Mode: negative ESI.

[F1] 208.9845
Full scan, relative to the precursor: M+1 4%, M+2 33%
142.997(100) (C5H3O5- (*C(O)C1OC(=O)C(=O)C1=O))
112.986(27) (C4HO4- (*C1OC(=O)C(=O)C1=O))
173.007(23) (C6H5O6- (loss of HCl))
99.007(6) (C4H3O3-)
68.032(3)
102.085(3)
70.048(3)
55.018(3)
Interpretation: Likely Dehydroascorbic acid, O=C1OC(C(O)CO)C(=O)C1=O (C6H6O6, [M+Cl]-). Confidence 0.80. Observed at 4.7 min. Energy setting: 30.
Possible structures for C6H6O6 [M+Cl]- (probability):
  80% Dehydroascorbic acid, O=C1OC(C(O)CO)C(=O)C1=O
  20% not listed

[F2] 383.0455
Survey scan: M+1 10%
173.008(100) (C6H5O6-)
112.016(96)
50.066(91)
59.887(86)
Interpretation: Tentative composition C12H15O14-. Confidence 0.51. Observed at 4.7 min. Energy setting: 30.

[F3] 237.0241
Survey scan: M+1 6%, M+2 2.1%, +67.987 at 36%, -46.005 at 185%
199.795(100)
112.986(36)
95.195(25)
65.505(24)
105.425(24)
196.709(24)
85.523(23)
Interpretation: Ion formula C7H9O9-; adduct and structure open. Another ion of the same compound would help confirm this. Much of the strong signal is not assigned to this ion. Observed at 4.8 min. Energy setting: 30.

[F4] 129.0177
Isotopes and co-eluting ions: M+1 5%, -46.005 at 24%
67.017(100) (C4H3O- (loss of CH2O3))
57.033(65) (C3H5O- (loss of C2O3))
53.861(12)
53.323(12)
87.686(11)
Interpretation: Ion formula C5H5O4-; adduct and structure open. Confidence 1.00. Observed at 4.8 min. Energy setting: 30.

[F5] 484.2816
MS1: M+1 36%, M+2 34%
448.305(100) (C26H42NO5- (loss of HCl))
74.023(18) (C2H4NO2-)
300.136(4) (C15H23ClNO3-)
168.975(4)
Interpretation: [M+Cl]- of C26H43NO5; a weak lead is Glycoursodeoxycholic acid, CC(CCC(=O)NCC(=O)O)C1CCC2C3C(O)CC4CC(O)CCC4(C)C3CCC12C or something close to it. Confidence 0.55. Observed at 4.8 min. Energy setting: 30.
Possible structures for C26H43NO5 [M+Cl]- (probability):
  30% glycodeoxycholic acid, CC(CCC(=O)NCC(=O)O)C1CCC2C3CCC4CC(O)CCC4(C)C3CC(O)C12C
  8% Glycoursodeoxycholic acid, CC(CCC(=O)NCC(=O)O)C1CCC2C3C(O)CC4CC(O)CCC4(C)C3CCC12C
  62% not listed

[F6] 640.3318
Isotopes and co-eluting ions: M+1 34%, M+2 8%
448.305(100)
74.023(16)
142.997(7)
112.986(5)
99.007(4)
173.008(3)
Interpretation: Ranked ion formulas (unconfirmed): C32H50NO12- (score 0.59, explains 96%). Top candidate: [M-H]- of C32H51NO12. Under C32H50NO12-: peaks explained: 448.305 C26H42NO5-, 142.997 C5H3O5-, 112.986 C4HO4-, 74.023 C2H4NO2-. Observed at 4.8 min. Energy setting: 30.

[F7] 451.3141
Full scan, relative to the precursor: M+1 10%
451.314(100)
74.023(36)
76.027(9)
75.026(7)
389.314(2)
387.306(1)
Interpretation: Small ions: 74.023 C2H4NO2-. Often a marker: 74.023 (glycinate); isomers are possible. Ranked ion formulas (unconfirmed): C25H43N2O5- (score 0.16, explains 81%). Observed at 4.8 min. Energy setting: 30.

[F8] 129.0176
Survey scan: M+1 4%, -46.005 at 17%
67.017(100) (C4H3O- (loss of CH2O3))
57.033(70) (C3H5O- (loss of C2O3))
51.448(39)
114.722(38)
66.935(36)
Interpretation: Ion formula C5H5O4-; adduct and structure open. This scan alone may not settle the call. Confidence 0.98. Observed at 4.8 min. Energy setting: 30.

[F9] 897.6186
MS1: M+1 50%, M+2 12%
448.305(100)
74.023(11) (C2H4NO2-)
Interpretation: Tentative composition C52H85N2O10-. Confidence 0.76. Observed at 4.8 min. Energy setting: 30.

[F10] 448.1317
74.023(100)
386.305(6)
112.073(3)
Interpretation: Likely multiply charged ion. Another ion of the same compound would help confirm this. Confidence 0.90. The spectrum may be mixed. Observed at 4.8 min. Energy setting: 30.

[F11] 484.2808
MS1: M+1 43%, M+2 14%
448.305(100) (C26H42NO5- (loss of HCl))
74.023(13) (C2H4NO2-)
73.911(6)
50.839(5)
Interpretation: [M+Cl]- of C26H43NO5; probably Glycoursodeoxycholic acid, CC(CCC(=O)NCC(=O)O)C1CCC2C3C(O)CC4CC(O)CCC4(C)C3CCC12C or a near isomer. This scan alone may not settle the call. Confidence 0.76. Observed at 4.9 min. Energy setting: 30.
Possible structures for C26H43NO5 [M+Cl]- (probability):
  29% glycodeoxycholic acid, CC(CCC(=O)NCC(=O)O)C1CCC2C3CCC4CC(O)CCC4(C)C3CC(O)C12C
  16% Glycoursodeoxycholic acid, CC(CCC(=O)NCC(=O)O)C1CCC2C3C(O)CC4CC(O)CCC4(C)C3CCC12C
  4% Glycohyodeoxycholic acid, CC(CCC(=O)NCC(=O)O)C1CCC2C3CC(O)C4CC(O)CCC4(C)C3CCC12C
  51% not listed

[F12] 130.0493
88.039(100) (C3H6NO2- (loss of C2H2O))
105.567(17)
102.307(15)
93.557(14)
53.450(14)
51.913(12)
Interpretation: Likely formula C5H9NO3 ([M-H]-, ion C5H8NO3-). This scan alone may not settle the call. Confidence 0.78. Observed at 4.9 min. Energy setting: 30.
Possible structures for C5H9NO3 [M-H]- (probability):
  19% N-acetylalanine, CC(=O)NC(C)C(=O)O
  5% N-Acetyl-beta-alanine, CC(=O)NCCC(=O)O
  4% 2-[acetyl(methyl)amino]acetic acid, CC(=O)N(C)CC(=O)O
  72% not listed

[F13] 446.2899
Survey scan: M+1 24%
446.290(100) (C26H40NO5- precursor)
74.023(54) (C2H4NO2-)
108.716(2)
79.854(2)
167.274(2)
317.535(2)
228.695(2)
55.555(1)
Interpretation: Likely formula C26H41NO5 ([M-H]-, ion C26H40NO5-). This scan alone may not settle the call. Confidence 0.76. Observed at 4.9 min. Energy setting: 30.
Possible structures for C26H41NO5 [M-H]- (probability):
  25% 7-oxo-glycolithocholate, CC(CCC(=O)NCC(=O)O)C1CCC2C3C(=O)CC4CC(O)CCC4(C)C3CCC12C
  3% CC(CCC(=O)NCC(=O)O)C1CCC2C3CCC4CC(O)CCC4(C)C3CC(=O)C12C (in silico)
  72% not listed

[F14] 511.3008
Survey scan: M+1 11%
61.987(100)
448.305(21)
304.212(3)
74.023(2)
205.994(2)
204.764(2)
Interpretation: Ranked ion formulas (unconfirmed): C26H43N2O8- (score 0.29, explains 93%). Observed at 4.9 min. Energy setting: 30.

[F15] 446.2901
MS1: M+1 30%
446.289(100) (C26H40NO5- precursor)
74.023(42) (C2H4NO2-)
415.503(1)
360.883(1)
257.098(1)
Interpretation: Tentative composition C26H40NO5-. Class: Steroids and steroid derivatives. Confidence 0.64. Observed at 4.9 min. Energy setting: 30.
Possible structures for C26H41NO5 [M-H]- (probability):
  30% 7-oxo-glycolithocholate, CC(CCC(=O)NCC(=O)O)C1CCC2C3C(=O)CC4CC(O)CCC4(C)C3CCC12C
  70% not listed

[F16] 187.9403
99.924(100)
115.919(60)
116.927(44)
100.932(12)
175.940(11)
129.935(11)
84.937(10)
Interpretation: Likely inorganic or metal-containing ion. Confidence 0.80. Observed at 4.9 min. Energy setting: 30.

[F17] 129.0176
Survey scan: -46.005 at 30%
67.017(100) (C4H3O- (loss of CH2O3))
61.166(49)
61.942(48)
Interpretation: Ion formula C5H5O4-; adduct and structure open. This scan alone may not settle the call. Confidence 0.96. Observed at 4.9 min. Energy setting: 30.

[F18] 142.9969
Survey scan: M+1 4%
142.997(100) (C5H3O5- precursor)
124.987(25)
53.002(21) (C3HO- (loss of C2H2O4))
64.255(18)
56.346(13)
Interpretation: Tentative composition C5H3O5-. This scan alone may not settle the call. Confidence 0.79. Observed at 5.0 min. Energy setting: 30.

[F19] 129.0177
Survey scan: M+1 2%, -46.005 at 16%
67.017(100) (C4H3O- (loss of CH2O3))
57.033(44) (C3H5O- (loss of C2O3))
88.556(25)
97.593(24)
58.223(24)
Interpretation: Ion formula C5H5O4-; adduct and structure open. Confidence 1.00. Observed at 5.0 min. Energy setting: 30.

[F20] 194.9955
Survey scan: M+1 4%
80.964(100) (HO3S-)
194.996(63) (C5H7O6S- precursor)
Interpretation: Tentative composition C5H7O6S-. Confidence 0.81. Observed at 5.0 min. Energy setting: 30.

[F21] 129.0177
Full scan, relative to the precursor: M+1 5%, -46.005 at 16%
67.017(100) (C4H3O- (loss of CH2O3))
57.033(34) (C3H5O- (loss of C2O3))
68.089(24)
119.044(22)
Interpretation: Tentative composition C5H5O4-. Confidence 0.51. Observed at 5.1 min. Energy setting: 30.

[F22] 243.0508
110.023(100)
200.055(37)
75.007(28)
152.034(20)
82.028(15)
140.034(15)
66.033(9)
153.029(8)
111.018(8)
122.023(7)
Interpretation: Small ions: 140.034 C6H6NO3-, 75.007 C2H3O3-. The spectrum may be mixed. Observed at 5.1 min. Energy setting: 30.

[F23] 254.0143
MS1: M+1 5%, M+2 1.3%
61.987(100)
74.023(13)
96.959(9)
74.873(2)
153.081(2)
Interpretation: Likely inorganic or metal-containing ion. Confidence 0.65. Observed at 5.1 min. Energy setting: 30.

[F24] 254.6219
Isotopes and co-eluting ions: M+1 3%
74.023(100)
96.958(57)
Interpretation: Likely multiply charged ion. Another ion of the same compound would help confirm this. Confidence 0.90. Observed at 5.1 min. Energy setting: 30.

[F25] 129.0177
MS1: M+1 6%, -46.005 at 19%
67.017(100) (C4H3O- (loss of CH2O3))
57.033(37) (C3H5O- (loss of C2O3))
103.716(22)
56.109(21)
Interpretation: Ion formula C5H5O4-; adduct and structure open. Confidence 1.00. Observed at 5.1 min. Energy setting: 30.

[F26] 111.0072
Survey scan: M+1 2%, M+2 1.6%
83.012(100) (C4H3O2- (loss of CO))
55.017(41) (C3H3O- (loss of C2O2))
55.861(11)
111.007(11) (C5H3O3- precursor)
58.599(8)
83.752(8)
83.194(8)
Interpretation: Likely formula C5H4O3 ([M-H]-, ion C5H3O3-). Confidence 0.87. Observed at 5.1 min. Energy setting: 30.
Possible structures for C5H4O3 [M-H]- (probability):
  21% 3-hydroxy-2H-pyran-2-one, O=c1occcc1O
  7% 3-Hydroxy-4H-pyran-4-one, O=c1ccocc1O
  6% 4-hydroxyfuran-3-carbaldehyde, O=Cc1cocc1O
  4% 5-hydroxyfuran-2-carbaldehyde, O=Cc1ccc(O)o1
  3% 5-oxo-2H-furan-3-carbaldehyde, O=CC1=CC(=O)OC1
  59% not listed

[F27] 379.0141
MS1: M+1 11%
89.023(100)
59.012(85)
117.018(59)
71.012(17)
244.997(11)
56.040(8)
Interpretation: Small ions: 89.023 C3H5O3-, 71.012 C3H3O2-, 59.012 C2H3O2-. Often a marker: 89.023 (lactate); isomers are possible. Ranked ion formulas (unconfirmed): C16H13O7P2- (score 0.15, explains 92%). Observed at 5.1 min. Energy setting: 30.

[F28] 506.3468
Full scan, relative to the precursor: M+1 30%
506.347(100) (C29H48NO6- precursor)
74.023(8) (C2H4NO2-)
444.347(3) (C28H46NO3- (loss of CH2O3))
442.331(2) (C28H44NO3- (loss of CH2O2 + H2O))
Interpretation: Likely formula C29H49NO6 ([M-H]-, ion C29H48NO6-). Class: Steroids and steroid derivatives. Confidence 0.75. Observed at 5.2 min. Energy setting: 30.

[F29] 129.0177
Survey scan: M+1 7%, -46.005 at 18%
67.017(100) (C4H3O- (loss of CH2O3))
57.033(68) (C3H5O- (loss of C2O3))
56.639(56)
Interpretation: Ion formula C5H5O4-; adduct and structure open. Confidence 1.00. Observed at 5.2 min. Energy setting: 30.

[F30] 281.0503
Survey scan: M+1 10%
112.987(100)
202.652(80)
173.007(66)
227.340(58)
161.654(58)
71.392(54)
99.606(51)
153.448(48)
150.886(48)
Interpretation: Tentative composition C9H13O10-. Another ion of the same compound would help confirm this. Much of the strong signal is not assigned to this ion. Observed at 5.2 min. Energy setting: 30.

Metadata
Species: Homo sapiens
MS platform: Thermo Q Exactive Plus Orbitrap
Sample: method: HILIC, negative mode; material: jejunum lumen supernatant; time: time point 4; factor: Time point 4
Dataset: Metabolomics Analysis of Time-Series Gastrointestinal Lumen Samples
